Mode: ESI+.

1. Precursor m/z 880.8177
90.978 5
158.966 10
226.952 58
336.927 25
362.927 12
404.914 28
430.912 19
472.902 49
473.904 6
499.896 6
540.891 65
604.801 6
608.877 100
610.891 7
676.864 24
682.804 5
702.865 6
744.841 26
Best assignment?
Probably not a sample metabolite as such: salt cluster ion, C11H13N2O26Na11K+. Estimated probability 0.68. RT = 790 s

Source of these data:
Organism or sample type: Homo sapiens
Mass spectrometer: maXis
Study design: Stool and serum metabolomes of patients with inflammatory bowel disease (Crohn's disease, ulcerative colitis) and healthy controls were profiled by untargeted LC-MS/MS. The design compares disease groups and sample types to find molecular signatures of Crohn's disease location and severity.
Material: feces
Clinical group: ulcerative colitis
Data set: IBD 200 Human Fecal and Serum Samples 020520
Keywords: human, fecal, IBD
